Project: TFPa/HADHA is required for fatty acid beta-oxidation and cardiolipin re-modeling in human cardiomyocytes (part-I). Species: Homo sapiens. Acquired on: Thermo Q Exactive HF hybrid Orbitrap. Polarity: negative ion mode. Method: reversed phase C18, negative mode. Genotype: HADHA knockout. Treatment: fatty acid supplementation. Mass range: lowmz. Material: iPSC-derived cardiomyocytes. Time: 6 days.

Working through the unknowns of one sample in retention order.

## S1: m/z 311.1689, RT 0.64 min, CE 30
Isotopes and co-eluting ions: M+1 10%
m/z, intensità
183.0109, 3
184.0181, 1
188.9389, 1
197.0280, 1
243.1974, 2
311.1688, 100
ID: Ion C17H27O3S-, likely [M-H]- of C17H28O3S; structure open.

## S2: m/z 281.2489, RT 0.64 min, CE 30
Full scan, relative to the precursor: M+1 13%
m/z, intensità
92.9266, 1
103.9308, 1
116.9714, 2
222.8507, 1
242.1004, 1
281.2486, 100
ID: Ion formula probably C18H33O2-.

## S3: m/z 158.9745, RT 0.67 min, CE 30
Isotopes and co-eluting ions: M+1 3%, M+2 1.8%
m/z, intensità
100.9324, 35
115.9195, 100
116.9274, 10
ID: Likely inorganic or metal-containing ion.

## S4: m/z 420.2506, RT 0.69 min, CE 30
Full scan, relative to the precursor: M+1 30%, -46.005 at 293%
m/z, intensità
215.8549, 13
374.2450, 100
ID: Precursor loses CH2O2 to 374.2450. Ion formula probably C22H34N3O5-. This scan alone may not settle the call.

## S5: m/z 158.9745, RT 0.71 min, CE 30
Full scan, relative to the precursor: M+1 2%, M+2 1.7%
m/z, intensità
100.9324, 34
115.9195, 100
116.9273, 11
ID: Likely inorganic or metal-containing ion.

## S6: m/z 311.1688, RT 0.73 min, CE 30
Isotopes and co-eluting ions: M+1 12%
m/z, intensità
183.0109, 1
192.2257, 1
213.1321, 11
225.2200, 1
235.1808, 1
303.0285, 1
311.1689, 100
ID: Ion C17H27O3S-, likely [M-H]- of C17H28O3S; structure open. This scan alone may not settle the call.
Candidates for C17H28O3S [M-H]-, with the chance of each: 4-undecan-2-ylbenzenesulfonic acid, CCCCCCCCCC(C)c1ccc(S(=O)(=O)O)cc1, p=0.17 | something else, p=0.83

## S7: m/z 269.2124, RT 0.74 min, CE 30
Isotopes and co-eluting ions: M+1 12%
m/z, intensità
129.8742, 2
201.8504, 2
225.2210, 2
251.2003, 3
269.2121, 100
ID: Precursor loses H2O to 251.2003, CO2 to 225.2210. Ion formula probably C16H29O3-. This scan alone may not settle the call.

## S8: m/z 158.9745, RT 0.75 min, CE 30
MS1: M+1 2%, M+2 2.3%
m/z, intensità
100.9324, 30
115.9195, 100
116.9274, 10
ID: Likely inorganic or metal-containing ion.

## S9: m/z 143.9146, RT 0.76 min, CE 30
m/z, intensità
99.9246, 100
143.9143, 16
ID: Likely inorganic or metal-containing ion. The spectrum may be mixed.

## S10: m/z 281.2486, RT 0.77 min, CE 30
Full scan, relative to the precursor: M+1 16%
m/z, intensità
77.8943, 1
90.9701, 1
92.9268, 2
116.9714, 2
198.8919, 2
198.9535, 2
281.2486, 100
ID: Likely inorganic or metal-containing ion.

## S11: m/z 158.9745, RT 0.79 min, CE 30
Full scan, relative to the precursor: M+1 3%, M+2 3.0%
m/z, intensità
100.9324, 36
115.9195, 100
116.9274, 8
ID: Likely inorganic or metal-containing ion.

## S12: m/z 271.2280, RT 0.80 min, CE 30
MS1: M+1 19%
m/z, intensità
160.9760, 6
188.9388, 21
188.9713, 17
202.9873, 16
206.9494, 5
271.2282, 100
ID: Likely inorganic or metal-containing ion.

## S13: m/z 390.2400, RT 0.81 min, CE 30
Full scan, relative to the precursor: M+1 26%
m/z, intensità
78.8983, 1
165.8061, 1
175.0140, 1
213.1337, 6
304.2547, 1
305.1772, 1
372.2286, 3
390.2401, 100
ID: Precursor loses H2O to 372.2286. Ion formula probably C21H32N3O4-. This scan alone may not settle the call.

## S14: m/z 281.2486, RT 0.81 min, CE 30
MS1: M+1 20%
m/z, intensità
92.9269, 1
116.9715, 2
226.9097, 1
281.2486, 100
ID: Ion formula probably C18H33O2-.

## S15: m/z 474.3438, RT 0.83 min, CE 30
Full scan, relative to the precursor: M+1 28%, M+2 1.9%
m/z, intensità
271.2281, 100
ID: A weak lead: CAR 16:0;O, C23H45NO5, [M+CH3COO]-.

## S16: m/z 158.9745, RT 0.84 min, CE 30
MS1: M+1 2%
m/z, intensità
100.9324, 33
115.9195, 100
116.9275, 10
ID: Likely inorganic or metal-containing ion.

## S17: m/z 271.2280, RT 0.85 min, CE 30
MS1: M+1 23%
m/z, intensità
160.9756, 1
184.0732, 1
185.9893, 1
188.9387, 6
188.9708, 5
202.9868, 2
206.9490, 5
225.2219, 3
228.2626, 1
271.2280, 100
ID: Precursor loses CH2O2 to 225.2219. Ion formula probably C16H31O3-. May be an in-source fragment.

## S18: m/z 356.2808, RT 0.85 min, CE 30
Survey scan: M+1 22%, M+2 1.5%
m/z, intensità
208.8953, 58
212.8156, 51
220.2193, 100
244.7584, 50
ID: Ion formula probably C20H38NO4-. Another ion of the same compound would help confirm this. Some main peaks are unassigned, so the spectrum may be mixed.

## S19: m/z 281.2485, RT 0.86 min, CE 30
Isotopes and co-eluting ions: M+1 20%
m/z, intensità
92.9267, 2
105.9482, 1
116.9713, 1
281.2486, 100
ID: Likely inorganic or metal-containing ion. This scan alone may not settle the call.

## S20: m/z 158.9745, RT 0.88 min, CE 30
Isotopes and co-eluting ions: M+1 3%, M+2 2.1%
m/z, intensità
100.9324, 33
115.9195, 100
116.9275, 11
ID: Likely inorganic or metal-containing ion.

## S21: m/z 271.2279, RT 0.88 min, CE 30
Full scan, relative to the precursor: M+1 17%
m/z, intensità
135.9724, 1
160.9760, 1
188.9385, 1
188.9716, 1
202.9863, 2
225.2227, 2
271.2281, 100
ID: Precursor loses CH2O2 to 225.2227. Ion formula probably C16H31O3-. May be an in-source fragment.

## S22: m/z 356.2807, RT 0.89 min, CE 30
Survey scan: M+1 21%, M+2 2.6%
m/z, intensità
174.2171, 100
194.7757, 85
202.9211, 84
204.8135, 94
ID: Ion formula probably C20H38NO4-. Another ion of the same compound would help confirm this. Some main peaks are unassigned, so the spectrum may be mixed.

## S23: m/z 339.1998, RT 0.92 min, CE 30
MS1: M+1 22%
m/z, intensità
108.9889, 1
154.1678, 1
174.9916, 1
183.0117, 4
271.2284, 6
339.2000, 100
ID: Ranked ion formulas (unconfirmed): C19H31O3S- (score 0.32, explains 65%).

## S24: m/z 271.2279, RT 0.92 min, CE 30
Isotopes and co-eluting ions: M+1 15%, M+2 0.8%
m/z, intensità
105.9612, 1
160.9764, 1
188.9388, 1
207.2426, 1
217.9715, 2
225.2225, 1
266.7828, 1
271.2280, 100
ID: Precursor loses CH2O2 to 225.2225. The ion is C16H31O3-. This scan alone may not settle the call.

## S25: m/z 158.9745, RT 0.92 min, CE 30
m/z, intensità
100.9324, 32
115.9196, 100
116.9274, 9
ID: Likely inorganic or metal-containing ion.

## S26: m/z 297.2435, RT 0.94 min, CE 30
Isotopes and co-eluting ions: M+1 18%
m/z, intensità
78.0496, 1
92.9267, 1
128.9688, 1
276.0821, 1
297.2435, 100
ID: The ion is C18H33O3-. This scan alone may not settle the call.

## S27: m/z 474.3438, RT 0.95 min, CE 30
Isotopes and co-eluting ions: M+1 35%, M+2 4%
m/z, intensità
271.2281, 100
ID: Ion formula probably C25H48NO7-. Another ion of the same compound would help confirm this.

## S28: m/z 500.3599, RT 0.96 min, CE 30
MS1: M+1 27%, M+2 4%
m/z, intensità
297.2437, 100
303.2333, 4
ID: Ion formula probably C27H50NO7-.

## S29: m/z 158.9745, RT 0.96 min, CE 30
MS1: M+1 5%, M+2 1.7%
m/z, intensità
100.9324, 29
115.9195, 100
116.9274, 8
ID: Likely inorganic or metal-containing ion.
